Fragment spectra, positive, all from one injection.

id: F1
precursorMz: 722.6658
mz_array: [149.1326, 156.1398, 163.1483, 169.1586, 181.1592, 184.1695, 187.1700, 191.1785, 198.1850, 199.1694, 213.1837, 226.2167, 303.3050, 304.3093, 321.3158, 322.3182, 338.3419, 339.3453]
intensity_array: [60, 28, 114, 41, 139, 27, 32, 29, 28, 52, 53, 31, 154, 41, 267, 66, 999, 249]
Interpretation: Formula candidates: C45H88NO5+ (71% of fragment height). If right, neutral C45H84O5, [M+NH4]+. Under C45H88NO5+: peaks explained: 338.3419 C22H44NO+, 321.3158 C22H41O+, 303.3050 C22H39+, 199.1694 C12H23O2+, 181.1592 C12H21O+, 169.1586 C11H21O+, 163.1483 C12H19+, 149.1326 C11H17+. Observed at 5.7 min.

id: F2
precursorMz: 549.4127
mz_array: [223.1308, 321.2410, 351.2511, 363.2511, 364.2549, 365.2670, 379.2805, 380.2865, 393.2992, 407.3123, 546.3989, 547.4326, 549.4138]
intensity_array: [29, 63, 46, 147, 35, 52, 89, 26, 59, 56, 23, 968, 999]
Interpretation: Ion formula probably C31H58NaO6+. This scan alone may not settle the call. Observed at 6.6 min.

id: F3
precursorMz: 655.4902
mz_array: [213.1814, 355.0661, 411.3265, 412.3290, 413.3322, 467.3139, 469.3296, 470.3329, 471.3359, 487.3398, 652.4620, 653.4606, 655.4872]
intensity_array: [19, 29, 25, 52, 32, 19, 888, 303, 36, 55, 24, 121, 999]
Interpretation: Tentatively CCCCCCCCCCCCCC(=O)OC1CCC2(C)C(C1)CC(O)C1C2CC(O)C2(C)C(C(C)CCC(=O)OC)CCC12 or a related isomer (C39H68O6, [M+Na]+). Likely class: Steroids and steroid derivatives. Another ion of the same compound would help confirm this. Observed at 6.3 min.
Assigned peaks: m/z 655.4872 C39H68NaO6+ (precursor); m/z 487.3398 C28H48NaO5+; m/z 469.3296 C28H46NaO4+

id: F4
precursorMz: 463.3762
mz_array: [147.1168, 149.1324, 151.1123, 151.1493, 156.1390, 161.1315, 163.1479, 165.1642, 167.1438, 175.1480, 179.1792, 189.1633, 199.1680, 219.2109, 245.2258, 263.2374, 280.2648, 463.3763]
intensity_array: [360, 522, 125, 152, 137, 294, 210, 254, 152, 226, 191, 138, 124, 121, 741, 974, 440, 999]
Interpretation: Tentatively 3-hydroxy palmitic acid-C11:0, CCCCCCCCCCCCCC(CC(=O)O)OC(=O)CCCCCCCCCC or a related isomer (C27H52O4, [M+Na]+). Likely class: Fatty Acyls. Another ion of the same compound would help confirm this. Observed at 6.2 min.
Assigned peaks: m/z 463.3763 C27H52NaO4+ (precursor); m/z 263.2374 C18H31O+; m/z 245.2258 C18H29+; m/z 219.2109 C16H27+; m/z 189.1633 C14H21+; m/z 179.1792 C13H23+; m/z 175.1480 C13H19+; m/z 167.1438 C11H19O+; m/z 165.1642 C12H21+; m/z 163.1479 C12H19+; m/z 151.1123 C10H15O+; m/z 149.1324 C11H17+; m/z 147.1168 C11H15+

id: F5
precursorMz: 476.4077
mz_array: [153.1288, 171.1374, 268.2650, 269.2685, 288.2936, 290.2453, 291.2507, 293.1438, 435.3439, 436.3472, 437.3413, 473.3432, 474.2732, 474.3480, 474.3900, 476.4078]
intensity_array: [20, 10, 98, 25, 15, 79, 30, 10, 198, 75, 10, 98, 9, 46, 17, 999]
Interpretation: Composition C28H55NNaO3+; not identified further. Another ion of the same compound would help confirm this. Observed at 6.6 min.

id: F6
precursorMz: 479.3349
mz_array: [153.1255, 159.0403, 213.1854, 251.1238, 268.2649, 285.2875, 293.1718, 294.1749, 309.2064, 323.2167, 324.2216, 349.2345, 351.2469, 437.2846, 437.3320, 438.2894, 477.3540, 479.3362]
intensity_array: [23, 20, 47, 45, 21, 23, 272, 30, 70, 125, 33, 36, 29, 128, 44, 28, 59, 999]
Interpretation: Ion formula probably C26H48NaO6+. This scan alone may not settle the call. Observed at 5.8 min.

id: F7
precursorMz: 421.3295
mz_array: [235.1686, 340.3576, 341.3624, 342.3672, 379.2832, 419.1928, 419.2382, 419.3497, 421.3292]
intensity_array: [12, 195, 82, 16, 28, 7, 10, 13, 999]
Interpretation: Composition C24H46NaO4+; not identified further. Another ion of the same compound would help confirm this. Observed at 6.4 min.

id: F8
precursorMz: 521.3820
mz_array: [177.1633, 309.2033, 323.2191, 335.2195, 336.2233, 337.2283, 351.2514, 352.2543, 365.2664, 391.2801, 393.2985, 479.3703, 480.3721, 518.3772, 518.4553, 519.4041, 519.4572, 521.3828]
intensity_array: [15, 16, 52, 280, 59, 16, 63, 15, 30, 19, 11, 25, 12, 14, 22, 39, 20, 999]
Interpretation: C29H54NaO6+; most likely C29H54O6 as [M+Na]+. No structure assigned. This scan alone may not settle the call. Observed at 6.6 min.
Assigned peaks: m/z 521.3828 C29H54NaO6+ (precursor); m/z 479.3703 C27H52NaO5+ (loss of C2H2O); m/z 365.2664 C20H38NaO4+; m/z 351.2514 C19H36NaO4+; m/z 335.2195 C18H32NaO4+; m/z 323.2191 C17H32NaO4+; m/z 309.2033 C16H30NaO4+; m/z 177.1633 C13H21+

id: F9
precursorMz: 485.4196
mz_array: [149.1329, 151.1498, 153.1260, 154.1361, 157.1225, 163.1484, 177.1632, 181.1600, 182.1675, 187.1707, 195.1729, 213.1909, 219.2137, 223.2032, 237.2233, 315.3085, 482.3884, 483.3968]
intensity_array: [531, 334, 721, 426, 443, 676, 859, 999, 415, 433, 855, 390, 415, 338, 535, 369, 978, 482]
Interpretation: Ion formula probably C29H57O5+. Observed at 6.4 min.

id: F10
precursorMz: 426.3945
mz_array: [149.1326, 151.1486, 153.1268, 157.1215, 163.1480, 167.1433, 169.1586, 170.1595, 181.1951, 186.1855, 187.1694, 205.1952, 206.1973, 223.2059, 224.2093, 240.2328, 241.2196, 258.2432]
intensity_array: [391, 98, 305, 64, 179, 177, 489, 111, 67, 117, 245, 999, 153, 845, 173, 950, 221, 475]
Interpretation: C26H52NO3+; most likely C26H51NO3 as [M+H]+. No structure assigned. Observed at 5.8 min.
Assigned peaks: m/z 258.2432 C15H32NO2+; m/z 240.2328 C15H30NO+; m/z 223.2059 C15H27O+; m/z 205.1952 C15H25+; m/z 187.1694 C11H23O2+; m/z 186.1855 C11H24NO+; m/z 181.1951 C13H25+; m/z 169.1586 C11H21O+; m/z 167.1433 C11H19O+; m/z 163.1480 C12H19+; m/z 157.1215 C9H17O2+; m/z 153.1268 C10H17O+; m/z 151.1486 C11H19+; m/z 149.1326 C11H17+

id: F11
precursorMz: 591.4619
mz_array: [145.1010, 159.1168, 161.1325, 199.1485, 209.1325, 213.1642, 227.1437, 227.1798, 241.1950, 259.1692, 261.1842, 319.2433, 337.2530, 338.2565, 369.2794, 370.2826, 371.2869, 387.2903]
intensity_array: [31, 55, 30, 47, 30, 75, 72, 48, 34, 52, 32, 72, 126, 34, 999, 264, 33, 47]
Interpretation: C36H63O6+; most likely C36H62O6 as [M+H]+. No structure assigned. Much of the strong signal is not assigned to this ion. Observed at 5.4 min.

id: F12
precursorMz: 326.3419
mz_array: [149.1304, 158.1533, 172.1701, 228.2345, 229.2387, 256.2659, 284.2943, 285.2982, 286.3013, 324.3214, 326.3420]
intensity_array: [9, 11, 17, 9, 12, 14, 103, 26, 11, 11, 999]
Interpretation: C21H44NO+; most likely C21H43NO as [M+H]+. No structure assigned. Observed at 5.9 min.
Assigned peaks: m/z 326.3420 C21H44NO+ (precursor); m/z 284.2943 C18H38NO+ (loss of C3H6); m/z 172.1701 C10H22NO+; m/z 158.1533 C9H20NO+
Structure candidates for C21H43NO [M+H]+, most likely first: N-propyloctadecanamide, CCCCCCCCCCCCCCCCCC(=O)NCCC 0.16; none of these 0.84

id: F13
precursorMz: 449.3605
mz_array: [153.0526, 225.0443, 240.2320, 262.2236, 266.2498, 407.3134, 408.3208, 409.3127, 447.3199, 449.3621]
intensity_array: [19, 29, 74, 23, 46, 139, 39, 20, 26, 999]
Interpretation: Composition C26H50NaO4+; not identified further. Another ion of the same compound would help confirm this. Observed at 6.1 min.

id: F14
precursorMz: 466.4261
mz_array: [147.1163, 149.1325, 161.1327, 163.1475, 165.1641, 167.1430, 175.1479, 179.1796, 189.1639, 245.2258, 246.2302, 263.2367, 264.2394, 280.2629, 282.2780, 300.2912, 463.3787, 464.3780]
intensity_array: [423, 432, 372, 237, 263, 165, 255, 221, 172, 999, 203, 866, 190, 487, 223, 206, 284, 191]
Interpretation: Ion formula probably C29H56NO3+. Observed at 6.3 min.
Assigned peaks: m/z 280.2629 C18H34NO+; m/z 263.2367 C18H31O+; m/z 245.2258 C18H29+; m/z 189.1639 C14H21+; m/z 179.1796 C13H23+; m/z 175.1479 C13H19+; m/z 167.1430 C11H19O+; m/z 165.1641 C12H21+; m/z 163.1475 C12H19+; m/z 161.1327 C12H17+; m/z 149.1325 C11H17+; m/z 147.1163 C11H15+

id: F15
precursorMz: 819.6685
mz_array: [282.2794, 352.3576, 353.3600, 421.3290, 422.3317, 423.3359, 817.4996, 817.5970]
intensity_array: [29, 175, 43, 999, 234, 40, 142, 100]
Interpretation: Likely 3-dodecanoyloxydodecanoic acid, CCCCCCCCCCCC(=O)OC(CCCCCCCCC)CC(=O)O or a close isomer (C24H46O4, [2M+Na]+). Likely class: Fatty Acyls. Another ion of the same compound would help confirm this. Observed at 6.5 min.
Assigned peaks: m/z 421.3290 C24H46NaO4+

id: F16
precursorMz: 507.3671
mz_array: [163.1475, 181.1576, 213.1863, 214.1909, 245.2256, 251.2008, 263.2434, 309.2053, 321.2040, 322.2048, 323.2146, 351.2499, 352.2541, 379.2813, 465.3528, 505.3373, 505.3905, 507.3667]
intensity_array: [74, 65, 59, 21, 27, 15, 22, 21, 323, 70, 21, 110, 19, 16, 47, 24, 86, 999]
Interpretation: C28H52NaO6+; most likely C28H52O6 as [M+Na]+. No structure assigned. Likely class: Fatty Acyls. This scan alone may not settle the call. Observed at 6.3 min.
Assigned peaks: m/z 507.3667 C28H52NaO6+ (precursor); m/z 379.2813 C21H40NaO4+; m/z 351.2499 C19H36NaO4+; m/z 321.2040 C17H30NaO4+; m/z 309.2053 C18H29O4+; m/z 251.2008 C16H27O2+; m/z 245.2256 C18H29+; m/z 163.1475 C12H19+

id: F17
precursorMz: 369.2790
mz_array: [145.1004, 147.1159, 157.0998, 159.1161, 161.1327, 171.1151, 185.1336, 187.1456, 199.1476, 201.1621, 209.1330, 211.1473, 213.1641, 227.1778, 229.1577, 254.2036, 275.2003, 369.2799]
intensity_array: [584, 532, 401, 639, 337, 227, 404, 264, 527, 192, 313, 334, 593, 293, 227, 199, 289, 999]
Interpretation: C25H37O2+; most likely C25H40O4 as [M+H-2H2O]+. No structure assigned. Observed at 5.5 min.

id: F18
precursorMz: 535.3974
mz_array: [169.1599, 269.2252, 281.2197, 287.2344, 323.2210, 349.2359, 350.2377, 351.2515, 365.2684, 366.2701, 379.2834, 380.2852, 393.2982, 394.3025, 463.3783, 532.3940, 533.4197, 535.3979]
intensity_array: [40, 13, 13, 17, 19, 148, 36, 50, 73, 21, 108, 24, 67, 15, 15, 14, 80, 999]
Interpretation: Ion formula probably C30H56NaO6+. Observed at 6.4 min.
Assigned peaks: m/z 535.3979 C30H56NaO6+ (precursor); m/z 463.3783 C29H51O4+ (loss of CH5NaO2); m/z 393.2982 C22H42NaO4+; m/z 365.2684 C22H37O4+; m/z 351.2515 C19H36NaO4+; m/z 349.2359 C19H34NaO4+; m/z 323.2210 C19H31O4+; m/z 287.2344 C18H32NaO+

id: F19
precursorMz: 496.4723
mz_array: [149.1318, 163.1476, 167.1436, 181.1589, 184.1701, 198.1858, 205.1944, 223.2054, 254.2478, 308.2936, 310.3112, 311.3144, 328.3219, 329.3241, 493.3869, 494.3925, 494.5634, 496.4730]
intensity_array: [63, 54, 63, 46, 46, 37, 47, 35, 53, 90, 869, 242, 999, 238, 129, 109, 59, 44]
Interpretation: C31H62NO3+; most likely C31H61NO3 as [M+H]+. No structure assigned. Likely class: Fatty Acyls. Observed at 6.6 min.
Assigned peaks: m/z 496.4730 C31H62NO3+ (precursor); m/z 328.3219 C20H42NO2+; m/z 310.3112 C20H40NO+; m/z 308.2936 C20H38NO+; m/z 254.2478 C16H32NO+; m/z 205.1944 C15H25+; m/z 184.1701 C11H22NO+; m/z 181.1589 C12H21O+; m/z 167.1436 C11H19O+; m/z 163.1476 C12H19+; m/z 149.1318 C11H17+

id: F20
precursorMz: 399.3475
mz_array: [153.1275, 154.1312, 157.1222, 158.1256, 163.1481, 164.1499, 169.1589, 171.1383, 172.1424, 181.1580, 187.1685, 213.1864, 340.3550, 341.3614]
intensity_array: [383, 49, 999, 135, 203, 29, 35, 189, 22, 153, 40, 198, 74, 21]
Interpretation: C24H47O4+; most likely C24H46O4 as [M+H]+. No structure assigned. Likely class: Fatty Acyls. Observed at 6.4 min.
Assigned peaks: m/z 187.1685 C11H23O2+; m/z 181.1580 C12H21O+; m/z 171.1383 C10H19O2+; m/z 163.1481 C12H19+; m/z 157.1222 C9H17O2+; m/z 153.1275 C10H17O+
Structure candidates for C24H46O4 [M+H]+, most likely first: 3-undecanoyloxytridecanoic acid, CCCCCCCCCCC(=O)OC(CCCCCCCCCC)CC(=O)O 0.30; none of these 0.70

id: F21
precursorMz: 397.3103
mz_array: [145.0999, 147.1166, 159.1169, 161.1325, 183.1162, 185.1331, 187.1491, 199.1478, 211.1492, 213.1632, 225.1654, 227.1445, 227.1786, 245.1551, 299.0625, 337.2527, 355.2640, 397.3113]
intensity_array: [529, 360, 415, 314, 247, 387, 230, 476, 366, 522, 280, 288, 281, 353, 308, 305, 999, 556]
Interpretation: Precursor loses C3H6 to 355.2640. Small ions: 161.1325 C12H17+, 159.1169 C12H15+, 147.1166 C11H15+. Observed at 6.1 min.

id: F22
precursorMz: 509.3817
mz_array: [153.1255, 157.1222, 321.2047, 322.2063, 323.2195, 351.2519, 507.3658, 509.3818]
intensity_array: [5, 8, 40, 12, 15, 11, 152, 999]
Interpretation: Small ions: 157.1222 C9H17O2+. Formula candidates: C28H54NaO6+ (90% of fragment height). Observed at 6.3 min.

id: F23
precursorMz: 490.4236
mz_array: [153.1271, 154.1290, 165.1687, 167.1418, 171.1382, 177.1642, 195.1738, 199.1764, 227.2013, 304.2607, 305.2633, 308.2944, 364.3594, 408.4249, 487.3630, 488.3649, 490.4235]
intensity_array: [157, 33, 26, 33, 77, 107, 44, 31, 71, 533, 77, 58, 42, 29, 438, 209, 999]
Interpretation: C29H57NNaO3+; most likely C29H57NO3 as [M+Na]+. No structure assigned. Likely class: Fatty Acyls. Another ion of the same compound would help confirm this. Observed at 6.6 min.
Assigned peaks: m/z 490.4235 C29H57NNaO3+ (precursor); m/z 308.2944 C20H38NO+; m/z 304.2607 C18H35NNaO+; m/z 227.2013 C14H27O2+; m/z 195.1738 C13H23O+; m/z 177.1642 C13H21+; m/z 171.1382 C10H19O2+; m/z 153.1271 C10H17O+

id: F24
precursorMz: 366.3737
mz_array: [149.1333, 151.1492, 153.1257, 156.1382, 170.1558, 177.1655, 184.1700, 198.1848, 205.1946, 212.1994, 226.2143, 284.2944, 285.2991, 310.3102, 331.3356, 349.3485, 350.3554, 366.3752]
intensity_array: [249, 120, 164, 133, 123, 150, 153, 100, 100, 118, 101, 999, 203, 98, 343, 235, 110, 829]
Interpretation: C24H48NO+; most likely C24H47NO as [M+H]+. No structure assigned. Observed at 6.3 min.
Assigned peaks: m/z 366.3752 C24H48NO+ (precursor); m/z 331.3356 C24H43+ (loss of H2O + NH3); m/z 310.3102 C20H40NO+ (loss of C4H8); m/z 284.2944 C18H38NO+ (loss of C6H10); m/z 198.1848 C12H24NO+; m/z 184.1700 C11H22NO+; m/z 156.1382 C9H18NO+; m/z 151.1492 C11H19+; m/z 149.1333 C11H17+

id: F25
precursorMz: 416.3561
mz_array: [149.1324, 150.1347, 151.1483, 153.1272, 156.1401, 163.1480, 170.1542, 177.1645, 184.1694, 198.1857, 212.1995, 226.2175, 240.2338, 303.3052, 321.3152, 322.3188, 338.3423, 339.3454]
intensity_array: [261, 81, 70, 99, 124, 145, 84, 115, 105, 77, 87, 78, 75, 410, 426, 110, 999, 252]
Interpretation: Small ions: 170.1542 C10H20NO+, 163.1480 C12H19+, 153.1272 C10H17O+, 151.1483 C11H19+, 149.1324 C11H17+. Formula candidates: C24H50NO2S+ (67% of fragment height). Observed at 5.8 min.

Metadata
MS platform: maXis
Preparation in this study: Chemically synthesized acyl ester mixtures; LC-MS/MS on Bruker maXis HD Q-ToF, Kinetex polar C18 column, water/acetonitrile with 0.1% formic acid gradient, positive mode.
Run type: standard
Material: synthetic acyl ester mixture with fatty acid C11:0
Method: LC-MS/MS, maXis Q-ToF, positive mode
Study: Synthetic mixtures of acyl esters
Keywords: acyl esters, lipid
